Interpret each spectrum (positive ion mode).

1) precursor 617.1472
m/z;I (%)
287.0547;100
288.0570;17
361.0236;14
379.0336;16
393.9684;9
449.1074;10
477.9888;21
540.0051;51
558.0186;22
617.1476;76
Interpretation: Likely formula C27H30O15 ([M+Na]+, ion C27H30NaO15+). Eluted at 209 s.

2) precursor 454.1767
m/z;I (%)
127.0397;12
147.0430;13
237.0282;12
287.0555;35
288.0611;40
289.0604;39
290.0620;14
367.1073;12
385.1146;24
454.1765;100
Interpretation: Fragments with one fitting formula: 127.0397 C6H7O3+. Eluted at 212 s.

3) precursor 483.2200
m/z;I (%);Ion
121.1011;5;C9H13+
271.0423;11;C9H12NaO8+
273.0243;13;C10H9O9+
287.0551;13;
289.0534;65;C9H14NaO9+
290.0556;11;
309.0366;7;
397.2172;7;
439.2340;33;
483.2202;100;C22H36NaO10+ precursor
Interpretation: Ion formula probably C22H36NaO10+. Another ion of the same compound would help confirm this. Confidence 0.77. Eluted at 233 s.

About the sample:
Source given for the study: food metagenome
Instrument: maXis
Preparation in this study: Foods extracted in ethanol; C18 reversed-phase UHPLC on a Bruker maXis Impact, positive polarity LC-MS/MS.
Study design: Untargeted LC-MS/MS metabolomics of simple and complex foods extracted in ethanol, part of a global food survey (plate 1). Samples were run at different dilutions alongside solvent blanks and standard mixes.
Sample: method: C18 RP-UHPLC, positive mode, maXis Impact; dose: 10x dilution; extract: ethanol; material: food
Dataset: FOOD Project - Plate 1
MassIVE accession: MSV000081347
